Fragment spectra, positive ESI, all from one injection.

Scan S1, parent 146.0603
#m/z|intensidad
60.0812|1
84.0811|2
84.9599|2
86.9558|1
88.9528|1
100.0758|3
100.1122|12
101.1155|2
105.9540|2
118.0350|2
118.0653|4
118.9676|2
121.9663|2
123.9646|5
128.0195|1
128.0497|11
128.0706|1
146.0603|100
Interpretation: The ion is C9H8NO+. Elutes at 136 s.

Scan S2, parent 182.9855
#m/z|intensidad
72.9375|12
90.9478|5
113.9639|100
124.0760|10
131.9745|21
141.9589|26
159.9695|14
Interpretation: Likely inorganic or metal-containing ion. (p = 0.80). Elutes at 137 s.

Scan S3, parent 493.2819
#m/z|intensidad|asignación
84.0810|34|C5H10N+
98.0966|65|C6H12N+
100.0759|42|C5H10NO+
112.1122|53|C7H14N+
119.0494|22|C8H7O+
120.0569|17|C8H8O+•
129.1391|36|C7H17N2+
155.1182|99|C8H15N2O+
171.1493|12|C9H19N2O+
198.1603|28|C10H20N3O+
212.1761|25|C11H22N3O+
214.1917|17|C11H24N3O+
229.2026|23|C11H25N4O+
240.1715|11|C12H22N3O2+
247.0761|12|C17H11O2+
251.0704|71|C16H11O3+
265.0862|100|C17H13O3+
493.2816|97|C28H37N4O4+ precursor
Interpretation: [M+H]+ of C28H36N4O4; a weak lead is O=C1C2c3cc(ccc3OC2c2ccc(O)cc2)C2CC(O)=NCCCN1CCCCNCCCN2 or something close to it. (p = 0.52). Elutes at 141 s.
Structure candidates for C28H36N4O4 [M+H]+, most likely first: O=C1C2c3cc(ccc3OC2c2ccc(O)cc2)C2CC(O)=NCCCN1CCCCNCCCN2: 0.37 | O=C1CC2NCCCCNCCCN(CCCN1)C(=O)C1c3cc2ccc3OC1c1ccc(O)cc1: 0.08 | O=C1CC2NCCCNCCCCN(CCCN1)C(=O)C=Cc1ccc(O)c(c1)Oc1ccc2cc1: 0.08 | O=C1CC2NCCCNCCCCN(CCCN1)C(=O)C1c3c(cccc32)OC1c1ccc(O)cc1: 0.06 | not listed: 0.41

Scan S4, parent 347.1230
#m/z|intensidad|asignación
113.1075|8|C6H13N2+
137.0600|10|C8H9O2+
138.0551|10|C7H8NO2+
149.0601|11|C9H9O2+ (C8H10N2O4 lost)
164.0709|9|C9H10NO2+ (C8H9NO4 lost)
166.0501|7|C8H8NO3+ (C9H11NO3 lost)
182.0814|7|C9H12NO3+ (C8H7NO3 lost)
187.1445|18|
208.0607|12|C10H10NO4+ (C7H9NO2 lost)
226.0867|16|C14H12NO2+ (C3H7NO4 lost)
240.1025|8|C15H14NO2+ (C2H5NO4 lost)
241.0977|9|C14H13N2O2+ (C3H6O4 lost)
256.0973|11|C15H14NO3+ (C2H5NO3 lost)
268.0970|9|C16H14NO3+ (CH5NO3 lost)
284.0926|15|C16H14NO4+ (CH5NO2 lost)
287.1031|16|C15H15N2O4+ (C2H4O2 lost)
301.1185|8|C16H17N2O4+ (CH2O2 lost)
347.1232|100|C17H19N2O6+ precursor
Interpretation: Ion formula probably C17H19N2O6+. This scan alone may not settle the call. (p = 0.75). Elutes at 138 s.

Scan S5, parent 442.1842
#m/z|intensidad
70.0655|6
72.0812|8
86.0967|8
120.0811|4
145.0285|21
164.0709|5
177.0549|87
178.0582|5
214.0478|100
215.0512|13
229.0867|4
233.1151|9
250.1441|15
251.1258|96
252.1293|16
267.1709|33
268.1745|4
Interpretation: By mass alone: 86.0967 C5H12N+, 72.0812 C4H10N+, 70.0655 C4H8N+. Formula: undetermined. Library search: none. Elutes at 140 s.

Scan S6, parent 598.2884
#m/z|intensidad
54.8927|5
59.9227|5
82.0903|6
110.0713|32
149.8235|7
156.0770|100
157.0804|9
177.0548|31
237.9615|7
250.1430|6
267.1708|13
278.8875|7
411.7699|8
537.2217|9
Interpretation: By mass alone: 156.0770 C6H10N3O2+, 110.0713 C5H8N3+. Possible markers: 110.0713 (histidine immonium). Formula: undetermined. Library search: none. Elutes at 135 s.

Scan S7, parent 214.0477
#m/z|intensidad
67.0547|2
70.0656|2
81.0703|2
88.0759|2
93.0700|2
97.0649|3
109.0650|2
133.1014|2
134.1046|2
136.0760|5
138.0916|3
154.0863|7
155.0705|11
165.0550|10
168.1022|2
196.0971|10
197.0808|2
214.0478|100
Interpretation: Ion formula probably C10H9NNaO3+. Another ion of the same compound would help confirm this. Elutes at 140 s.

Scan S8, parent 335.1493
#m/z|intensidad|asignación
81.0701|8|C6H9+
95.0857|10|C7H11+
123.0442|100|C7H7O2+
137.0596|10|C8H9O2+ (C10H14O4 lost)
138.0916|15|
149.0599|28|C9H9O2+ (C9H14O4 lost)
151.0756|9|C9H11O2+ (C9H12O4 lost)
163.0755|15|C10H11O2+ (C8H12O4 lost)
175.0755|71|C11H11O2+ (C7H12O4 lost)
176.0788|7|
193.0860|12|C11H13O3+ (C7H10O3 lost)
217.1590|10|C15H21O+ (C3H2O5 lost)
223.1693|25|
235.1696|39|C15H23O2+ (C3O4 lost)
236.1729|10|
253.1802|9|
299.1282|38|C18H19O4+ (2 H2O lost)
300.1309|9|
Interpretation: C18H23O6+; most likely C18H22O6 as [M+H]+. No structure assigned. (p = 0.76). Elutes at 142 s.
Structure candidates for C18H22O6 [M+H]+, most likely first: OCC(Cc1cc(O)cc(O)c1)C(CO)Cc1cc(O)cc(O)c1 (in silico): 0.12 | OCC(Cc1ccc(O)c(O)c1)C(CO)Cc1ccc(O)c(O)c1: 0.07 | not listed: 0.81

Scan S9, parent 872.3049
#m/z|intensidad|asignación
97.0287|10|C5H5O2+
115.0392|5|C5H7O3+
145.0287|10|C9H5O2+
177.0549|100|C10H9O3+
178.0583|11|
309.0974|36|C15H17O7+
310.1006|6|
Interpretation: C35H54NO24+; most likely C35H50O24 as [M+NH4]+. No structure assigned. Class: Cinnamic acids and derivatives. (p = 0.89). Elutes at 131 s.

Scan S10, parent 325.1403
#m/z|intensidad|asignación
69.0339|12|C4H5O+
71.0496|4|C4H7O+
81.0338|16|C5H5O+
99.0443|10|C5H7O2+
124.0760|22|C7H10NO+
125.0793|14|
137.0597|4|C8H9O2+ (C7H12N2O4 lost)
148.0970|6|C6H14NO3+ (C9H7NO3 lost)
175.0871|7|C10H11N2O+ (C5H10O5 lost)
182.0498|8|
191.0818|100|C10H11N2O2+ from *n1c(=O)c(=O)[nH]c2cc(C)c(C)cc21
192.0852|11|
208.0293|9|
307.1292|32|C15H19N2O5+ (H2O lost)
308.1324|9|
325.1399|20|C15H21N2O6+ precursor
Interpretation: Likely Quinoxalinedione + 2Methyl +, Cc1cc2[nH]c(=O)c(=O)n(CC(O)C(O)C(O)CO)c2cc1C (C15H20N2O6, [M+H]+). (p = 0.80). Elutes at 138 s.
Structure candidates for C15H20N2O6 [M+H]+, most likely first: Quinoxalinedione + 2Methyl +, Cc1cc2[nH]c(=O)c(=O)n(CC(O)C(O)C(O)CO)c2cc1C: 0.80 | not listed: 0.20

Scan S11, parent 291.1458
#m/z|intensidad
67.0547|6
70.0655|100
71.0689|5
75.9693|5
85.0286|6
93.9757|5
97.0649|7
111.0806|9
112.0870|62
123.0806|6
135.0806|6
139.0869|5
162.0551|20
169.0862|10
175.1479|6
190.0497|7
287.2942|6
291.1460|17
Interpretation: Ranked ion formulas (unconfirmed): C14H19N4O3+ 0.62. Top candidate: [M+H]+ of C14H18N4O3. If C14H19N4O3+: fragment formulas: 190.0497 C10H8NO3+, 169.0862 C9H13O3+, 162.0551 C9H8NO2+, 139.0869 C7H11N2O+, 135.0806 C9H11O+, 123.0806 C8H11O+, 112.0870 C5H10N3+, 111.0806 C7H11O+, 97.0649 C6H9O+, 85.0286 C4H5O2+, 70.0655 C4H8N+, 67.0547 C5H7+. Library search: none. Elutes at 133 s.

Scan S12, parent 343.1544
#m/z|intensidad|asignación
72.0812|5|
89.0598|7|
105.0337|60|C7H5O+
106.0371|4|
111.0442|4|C6H7O2+
133.0862|5|
144.1134|5|
163.0756|100|C10H11O2+ (C10H12O3 lost)
164.0788|12|
213.0669|9|
325.1195|4|
Interpretation: Likely Di(propylene glycol) dibenzoate, CC(COCC(C)OC(=O)c1ccccc1)OC(=O)c1ccccc1 or a close isomer (C20H22O5, [M+H]+). This scan alone may not settle the call. (p = 0.84). Elutes at 136 s.
Structure candidates for C20H22O5 [M+H]+, most likely first: Di(propylene glycol) dibenzoate, CC(COCC(C)OC(=O)c1ccccc1)OC(=O)c1ccccc1: 0.43 | 2-(2-benzoyloxypropoxy)propyl benzoate, CC(COC(=O)c1ccccc1)OCC(C)OC(=O)c1ccccc1: 0.14 | 3-(3-benzoyloxypropoxy)propyl benzoate, O=C(OCCCOCCCOC(=O)c1ccccc1)c1ccccc1: 0.07 | 2-(1-benzoyloxypropan-2-yloxy)propyl benzoate, CC(COC(=O)c1ccccc1)OC(C)COC(=O)c1ccccc1: 0.04 | not listed: 0.32

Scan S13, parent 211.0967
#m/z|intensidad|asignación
69.0704|4|C5H9+ (C6H6O4 lost)
93.0700|6|C7H9+ (C4H6O4 lost)
95.0493|4|C6H7O+ (C5H8O3 lost)
105.0337|58|C7H5O+ (C4H10O3 lost)
106.0371|4|
124.0758|4|
133.1014|27|C10H13+ (CH2O4 lost)
147.1171|6|
149.0600|100|C9H9O2+ (C2H6O2 lost)
150.0632|7|
151.1120|14|
152.0710|5|
193.1228|8|
211.0941|5|
Interpretation: [M+H]+ of C11H14O4; a weak lead is 2-(2-Hydroxyethoxy)ethyl benzoate, O=C(OCCOCCO)c1ccccc1 or something close to it. Class: Benzene and substituted derivatives. (p = 0.51). Elutes at 129 s.
Structure candidates for C11H14O4 [M+H]+, most likely first: 2-(2-Hydroxyethoxy)ethyl benzoate, O=C(OCCOCCO)c1ccccc1: 0.33 | not listed: 0.67

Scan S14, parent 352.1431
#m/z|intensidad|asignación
72.0811|16|C4H10N+
74.0063|9|C2H4NS+
84.0811|7|C5H10N+
86.0967|6|C5H12N+
114.0915|15|C6H12NO+
119.0860|6|C9H11+
120.0116|100|C3H6NO2S+
131.1181|15|
137.0599|13|C8H9O2+
149.0964|8|C10H13O+
162.0554|12|C9H8NO2+ (C5H18O5S lost)
164.0709|11|C9H10NO2+ (C5H16O5S lost)
180.1021|9|C10H14NO2+ (C4H12O5S lost)
193.0975|9|
236.1645|7|
252.1059|15|C13H18NO2S+ (CH8O5 lost)
255.1604|6|C14H23O4+ (H3NO3S lost)
309.1805|6|
Interpretation: C14H26NO7S+; most likely C14H25NO7S as [M+H]+. No structure assigned. This scan alone may not settle the call. (p = 0.80). Elutes at 137 s.

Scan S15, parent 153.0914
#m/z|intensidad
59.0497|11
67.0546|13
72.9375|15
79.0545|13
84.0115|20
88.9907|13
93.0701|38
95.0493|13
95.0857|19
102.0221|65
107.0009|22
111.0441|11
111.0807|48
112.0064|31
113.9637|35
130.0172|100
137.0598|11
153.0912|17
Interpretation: C9H13O2+; most likely C9H12O2 as [M+H]+. No structure assigned. Much of the strong signal is not assigned to this ion. Elutes at 129 s.

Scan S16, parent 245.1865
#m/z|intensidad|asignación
86.0966|100|C5H12N+ (C7H13NO3 lost)
87.0999|6|
91.0543|4|C7H7+ (C5H18N2O3 lost)
93.0700|5|C7H9+ (C5H16N2O3 lost)
105.0701|5|C8H9+ (C4H16N2O3 lost)
132.1021|6|C6H14NO2+ (C6H11NO lost)
133.1014|46|C10H13+ (C2H12N2O3 lost)
137.0601|4|
147.1172|11|C11H15+ (CH10N2O3 lost)
151.1119|18|C10H15O+ (C2H10N2O2 lost)
155.0705|8|
175.1119|7|
193.1228|14|
211.1331|14|
245.1861|5|C12H25N2O3+ precursor
Interpretation: C12H25N2O3+; most likely C12H24N2O3 as [M+H]+. No structure assigned. (p = 0.90). Elutes at 131 s.
Structure candidates for C12H24N2O3 [M+H]+, most likely first: Leucylleucine, CC(C)CC(N)C(=O)NC(CC(C)C)C(=O)O: 0.23 | H-Leu-Ile-OH, CCC(C)C(NC(=O)C(N)CC(C)C)C(=O)O: 0.08 | not listed: 0.69

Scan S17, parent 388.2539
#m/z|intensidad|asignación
86.0966|6|
87.0442|6|C4H7O2+
89.0599|100|C4H9O2+ from *CCOCCO
90.0632|5|
116.0708|4|
133.0861|58|C6H13O3+ from *CCOCCOCCO
177.1125|18|C8H17O4+ from *CCOCCOCCOCCO
371.2287|14|C16H35O9+ (NH3 lost)
Interpretation: Likely Octaethylene glycol, OCCOCCOCCOCCOCCOCCOCCOCCO (C16H34O9, [M+NH4]+). (p = 0.90). Elutes at 137 s.
Structure candidates for C16H34O9 [M+NH4]+, most likely first: Octaethylene glycol, OCCOCCOCCOCCOCCOCCOCCOCCO: 0.90 | not listed: 0.10

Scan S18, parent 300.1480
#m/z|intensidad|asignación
71.0495|8|C4H7O+
81.0702|27|C6H9+
84.0810|8|
89.0599|9|C4H9O2+
95.0857|20|C7H11+
99.0805|5|C6H11O+
133.0860|4|C6H13O3+ (C5H13NO3S lost)
137.1327|32|C10H17+ (CH9NO6S lost)
138.1360|5|
155.1431|15|C10H19O+ (CH7NO5S lost)
196.1697|8|
247.1000|30|C11H19O4S+ (2 H2O + NH3 lost)
265.1107|100|C11H21O5S+ (H2O + NH3 lost)
266.1141|12|
283.1081|22|
Interpretation: Ion formula probably C11H26NO6S+. (p = 0.73). Elutes at 134 s.

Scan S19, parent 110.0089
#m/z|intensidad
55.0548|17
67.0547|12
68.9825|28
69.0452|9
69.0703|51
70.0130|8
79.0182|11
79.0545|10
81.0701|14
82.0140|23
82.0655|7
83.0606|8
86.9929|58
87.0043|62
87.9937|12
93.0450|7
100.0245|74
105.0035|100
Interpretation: Reads as magnesium adduct ion (MgC3H4NO2+). (p = 0.96). Elutes at 128 s.

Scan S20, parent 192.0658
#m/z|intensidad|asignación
128.0196|4|
133.1014|9|
146.0603|100|C9H8NO+ (CH2O2 lost)
147.0636|11|
192.0658|11|C10H10NO3+ precursor
Interpretation: [M+H]+ of C10H9NO3; best candidate, uncertain: 5-hydroxyindole-3-acetic acid, O=C(O)Cc1c[nH]c2ccc(O)cc12. (p = 0.56). Elutes at 133 s.
Structure candidates for C10H9NO3 [M+H]+, most likely first: 5-hydroxyindole-3-acetic acid, O=C(O)Cc1c[nH]c2ccc(O)cc12: 0.56 | (2-oxo-2,3-dihydro-1H-indol-3-yl)acetic acid, O=C(O)CC1C(O)=Nc2ccccc21: 0.07 | not listed: 0.37

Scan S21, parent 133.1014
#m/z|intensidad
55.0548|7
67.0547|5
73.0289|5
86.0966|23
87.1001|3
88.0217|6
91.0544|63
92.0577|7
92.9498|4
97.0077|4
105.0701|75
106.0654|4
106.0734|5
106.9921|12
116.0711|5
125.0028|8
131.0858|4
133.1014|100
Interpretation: Neutral losses: C2H4 to 105.0701, C3H6 to 91.0544. By mass alone: 105.0701 C8H9+, 91.0544 C7H7+, 67.0547 C5H7+, 55.0548 C4H7+. Possible markers: 91.0544 (benzyl or tropylium). Formula: undetermined. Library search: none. Elutes at 140 s.

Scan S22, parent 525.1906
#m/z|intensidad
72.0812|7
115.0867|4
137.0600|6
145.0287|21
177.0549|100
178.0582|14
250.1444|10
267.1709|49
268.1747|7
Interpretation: By mass alone: 137.0600 C8H9O2+, 72.0812 C4H10N+. Ranked ion formulas (unconfirmed): C24H33N2O9S+ 0.29. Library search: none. Elutes at 136 s.

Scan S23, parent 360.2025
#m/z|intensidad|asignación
60.0813|6|C3H10N+
97.0651|6|C6H9O+
105.0337|38|C7H5O+
139.0756|23|C8H11O2+
157.0863|5|C8H13O3+
163.0756|100|C10H11O2+ (C7H19NO5 lost)
164.0789|9|
239.0915|7|
265.1076|13|C14H17O5+ (C3H13NO2 lost)
360.2024|32|C17H30NO7+ precursor
Interpretation: The ion is C17H30NO7+. This scan alone may not settle the call. (p = 0.96). Elutes at 130 s.

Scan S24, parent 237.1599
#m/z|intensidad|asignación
59.0497|33|C3H7O+ (C10H14N2O lost)
69.0703|9|C5H9+ (C8H12N2O2 lost)
73.0290|7|C3H5O2+ (C10H16N2 lost)
89.0599|8|
90.9767|15|
97.0650|14|C6H9O+ (C7H12N2O lost)
105.0337|100|C7H5O+ (C6H16N2O lost)
107.0855|9|C8H11+ (C5H10N2O2 lost)
123.0442|8|C7H7O2+ (C6H14N2 lost)
135.0442|13|C8H7O2+ (C5H14N2 lost)
149.0599|77|C9H9O2+ (C4H12N2 lost)
162.0553|20|
163.0757|85|C10H11O2+ (C3H10N2 lost)
177.0547|10|
178.1229|50|C11H16NO+ (C2H5NO lost)
194.1178|12|C11H16NO2+ (C2H5N lost)
212.0719|7|
237.1601|97|C13H21N2O2+ precursor
Interpretation: Ion formula probably C13H21N2O2+. (p = 0.80). Elutes at 132 s.

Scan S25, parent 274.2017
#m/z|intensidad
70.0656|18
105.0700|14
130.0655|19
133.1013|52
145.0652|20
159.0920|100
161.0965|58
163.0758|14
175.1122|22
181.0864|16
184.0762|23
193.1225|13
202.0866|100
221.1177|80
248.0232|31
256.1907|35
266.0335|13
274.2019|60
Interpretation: Ion formula probably C14H28NO4+. This scan alone may not settle the call. Much of the strong signal is not assigned to this ion. Elutes at 140 s.

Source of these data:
Organism or sample type: Mus musculus
Mass spectrometer: Q Exactive
Study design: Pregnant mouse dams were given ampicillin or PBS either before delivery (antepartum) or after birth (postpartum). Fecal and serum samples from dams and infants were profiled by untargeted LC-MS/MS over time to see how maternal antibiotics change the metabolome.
Material: feces
Method: C18 positive mode DDA Q Exactive
Data set: Maternal Infant Mouse Antibiotics
Accession: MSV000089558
